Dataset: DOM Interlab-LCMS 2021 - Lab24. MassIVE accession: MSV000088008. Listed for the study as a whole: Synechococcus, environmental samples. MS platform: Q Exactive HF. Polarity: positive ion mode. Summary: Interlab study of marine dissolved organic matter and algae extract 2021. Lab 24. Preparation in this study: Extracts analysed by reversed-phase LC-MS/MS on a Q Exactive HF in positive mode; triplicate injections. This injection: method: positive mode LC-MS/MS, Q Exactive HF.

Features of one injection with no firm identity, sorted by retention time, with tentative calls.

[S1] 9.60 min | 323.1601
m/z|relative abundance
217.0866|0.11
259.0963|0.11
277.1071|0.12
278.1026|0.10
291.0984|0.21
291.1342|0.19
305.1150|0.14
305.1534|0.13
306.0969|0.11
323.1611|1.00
Ion formula C16H23N2O5+; adduct and structure open. This scan alone may not settle the call. (p = 0.97).
Peak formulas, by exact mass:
- 217.0866 C13H13O3+
- 259.0963 C15H15O4+ (CH8N2O lost)
- 277.1071 C15H17O5+ (CH6N2 lost)
- 278.1026 C14H16NO5+ (C2H7N lost)
- 291.1342 C15H19N2O4+ (CH4O lost)
- 323.1611 precursor

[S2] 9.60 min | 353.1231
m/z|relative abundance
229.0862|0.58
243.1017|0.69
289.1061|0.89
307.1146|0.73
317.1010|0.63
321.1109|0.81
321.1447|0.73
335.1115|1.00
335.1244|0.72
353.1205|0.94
C17H21O8+; most likely C17H20O8 as [M+H]+. No structure assigned. (p = 0.91).
Peak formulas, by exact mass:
- 229.0862 C14H13O3+
- 243.1017 C15H15O3+
- 353.1205 precursor

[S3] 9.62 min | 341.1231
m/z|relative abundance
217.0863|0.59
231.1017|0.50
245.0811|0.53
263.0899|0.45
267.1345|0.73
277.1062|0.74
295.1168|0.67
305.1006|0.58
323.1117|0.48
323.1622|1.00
C16H21O8+; most likely C16H20O8 as [M+H]+. No structure assigned. (p = 0.89).
Peak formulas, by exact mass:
- 217.0863 C13H13O3+
- 231.1017 C14H15O3+
- 245.0811 C14H13O4+ (C2H8O4 lost)

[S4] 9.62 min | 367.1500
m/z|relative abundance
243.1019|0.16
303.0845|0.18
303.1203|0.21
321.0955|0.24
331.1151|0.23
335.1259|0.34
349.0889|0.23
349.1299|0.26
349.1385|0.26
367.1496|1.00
Ion formula C17H23N2O7+; adduct and structure open. This ion alone may not settle the call. (p = 0.96).
Peak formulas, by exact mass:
- 243.1019 C15H15O3+
- 367.1496 precursor

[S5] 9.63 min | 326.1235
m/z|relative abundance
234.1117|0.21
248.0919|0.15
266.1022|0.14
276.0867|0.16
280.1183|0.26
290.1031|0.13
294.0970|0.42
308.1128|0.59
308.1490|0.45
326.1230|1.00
C15H20NO7+; most likely C15H19NO7 as [M+H]+. No structure assigned. (p = 0.89).
Peak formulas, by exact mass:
- 234.1117 C13H16NO3+ (C2H4O4 lost)
- 248.0919 C13H14NO4+ (C2H6O3 lost)
- 266.1022 C13H16NO5+ (C2H4O2 lost)
- 276.0867 C14H14NO5+ (CH6O2 lost)
- 280.1183 C14H18NO5+ (CH2O2 lost)
- 290.1031 C15H16NO5+ (2 H2O lost)
- 294.0970 C14H16NO6+ (CH4O lost)
- 308.1128 C15H18NO6+ (H2O lost)
- 326.1230 precursor

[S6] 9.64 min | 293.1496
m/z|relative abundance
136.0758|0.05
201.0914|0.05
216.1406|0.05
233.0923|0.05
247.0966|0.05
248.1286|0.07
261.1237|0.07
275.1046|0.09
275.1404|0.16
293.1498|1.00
C15H21N2O4+; most likely C15H20N2O4 as [M+H]+. No structure assigned. (p = 0.72).
Structure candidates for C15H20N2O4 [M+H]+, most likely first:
- Bripiodionen, CC(C)C1OC(=C2C(=O)C(CC(N)=O)N=C2O)C=CC1C (40%)
- Epiderstatin, CC1CC(C)C(O)=NC1=CC(=O)CC1CC(=O)N=C(O)C1 (17%)
- none of these (43%)
Peak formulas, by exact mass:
- 136.0758 C8H10NO+
- 201.0914 C13H13O2+ (C2H8N2O2 lost)
- 233.0923 C12H13N2O3+ (C3H8O lost)
- 247.0966 C14H15O4+ (CH6N2 lost)
- 248.1286 C14H18NO3+ (CH3NO lost)
- 261.1237 C14H17N2O3+ (CH4O lost)
- 293.1498 precursor

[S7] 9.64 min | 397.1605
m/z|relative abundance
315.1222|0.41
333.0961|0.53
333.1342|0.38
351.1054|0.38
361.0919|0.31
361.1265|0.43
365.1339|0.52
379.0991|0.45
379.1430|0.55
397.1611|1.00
Reads as calcium adduct ion (CaC12H32NO9Na+). (p = 0.69)

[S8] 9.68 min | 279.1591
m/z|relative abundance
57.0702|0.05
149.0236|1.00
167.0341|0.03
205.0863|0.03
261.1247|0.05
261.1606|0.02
[M+H]+ of C16H22O4; a weak lead is MEHP, CCCCC(CC)COC(=O)c1ccccc1C(=O)O or something close to it. Class: Benzene and substituted derivatives. (p = 0.64).
Structure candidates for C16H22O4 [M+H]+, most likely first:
- MEHP, CCCCC(CC)COC(=O)c1ccccc1C(=O)O (32%)
- Octyl hydrogen phthalate, CCCCCCCCOC(=O)c1ccccc1C(=O)O (4%)
- none of these (64%)
Peak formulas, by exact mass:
- 57.0702 C4H9+
- 149.0236 C8H5O3+

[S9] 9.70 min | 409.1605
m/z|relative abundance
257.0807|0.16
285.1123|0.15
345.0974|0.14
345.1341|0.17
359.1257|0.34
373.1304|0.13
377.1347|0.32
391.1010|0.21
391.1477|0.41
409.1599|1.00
C19H25N2O8+; most likely C19H24N2O8 as [M+H]+. No structure assigned. (p = 0.71).
Peak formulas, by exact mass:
- 257.0807 C15H13O4+
- 285.1123 C17H17O4+
- 345.0974 C18H17O7+ (CH8N2O lost)
- 377.1347 C18H21N2O7+ (CH4O lost)
- 409.1599 precursor

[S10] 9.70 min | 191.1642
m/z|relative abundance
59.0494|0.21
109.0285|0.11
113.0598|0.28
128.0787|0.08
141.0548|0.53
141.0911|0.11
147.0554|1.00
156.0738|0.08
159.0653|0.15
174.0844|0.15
Ion formula C10H23O3+; adduct and structure open. This scan alone may not settle the call.

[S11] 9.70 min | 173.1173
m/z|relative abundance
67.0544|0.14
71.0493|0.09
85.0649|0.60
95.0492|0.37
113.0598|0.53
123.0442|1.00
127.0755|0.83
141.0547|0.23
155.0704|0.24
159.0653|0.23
C9H17O3+; most likely C9H16O3 as [M+H]+. No structure assigned. (p = 0.93).
Peak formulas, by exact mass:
- 67.0544 C5H7+
- 71.0493 C4H7O+
- 85.0649 C5H9O+ (C4H8O2 lost)
- 95.0492 C6H7O+ (C3H10O2 lost)
- 113.0598 C6H9O2+ (C3H8O lost)
- 127.0755 C7H11O2+ (C2H6O lost)

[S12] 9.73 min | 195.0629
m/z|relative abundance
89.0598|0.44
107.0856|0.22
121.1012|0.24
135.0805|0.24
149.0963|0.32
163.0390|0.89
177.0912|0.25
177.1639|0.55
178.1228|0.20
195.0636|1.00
Ion formula C8H12NaO4+; adduct and structure open. This ion alone may not settle the call.

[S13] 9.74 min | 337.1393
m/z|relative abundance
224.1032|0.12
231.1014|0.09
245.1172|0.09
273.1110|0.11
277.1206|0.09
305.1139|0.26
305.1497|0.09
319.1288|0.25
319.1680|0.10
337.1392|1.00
C16H21N2O6+; most likely C16H20N2O6 as [M+H]+. No structure assigned. This scan alone may not settle the call. (p = 0.72).
Peak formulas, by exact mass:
- 231.1014 C14H15O3+
- 245.1172 C15H17O3+ (CH4N2O3 lost)
- 305.1139 C15H17N2O5+ (CH4O lost)
- 319.1288 C16H19N2O5+ (H2O lost)
- 337.1392 precursor

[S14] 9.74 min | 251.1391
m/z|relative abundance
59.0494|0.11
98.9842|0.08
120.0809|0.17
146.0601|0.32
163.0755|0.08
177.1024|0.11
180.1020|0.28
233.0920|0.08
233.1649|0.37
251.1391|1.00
C13H19N2O3+; most likely C13H18N2O3 as [M+H]+. No structure assigned. (p = 0.75).
Peak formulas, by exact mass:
- 59.0494 C3H7O+
- 120.0809 C8H10N+
- 146.0601 C9H8NO+
- 163.0755 C10H11O2+ (C3H8N2O lost)
- 177.1024 C10H13N2O+ (C3H6O2 lost)
- 180.1020 C10H14NO2+ (C3H5NO lost)
- 251.1391 precursor

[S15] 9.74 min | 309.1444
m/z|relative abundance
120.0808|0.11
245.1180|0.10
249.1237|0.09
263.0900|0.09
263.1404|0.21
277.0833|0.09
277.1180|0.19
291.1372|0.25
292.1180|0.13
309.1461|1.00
C15H21N2O5+; most likely C15H20N2O5 as [M+H]+. No structure assigned. (p = 0.79).
Peak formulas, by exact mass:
- 120.0808 C8H10N+
- 249.1237 C13H17N2O3+ (C2H4O2 lost)
- 277.1180 C14H17N2O4+ (CH4O lost)
- 292.1180 C15H18NO5+ (NH3 lost)
- 309.1461 precursor
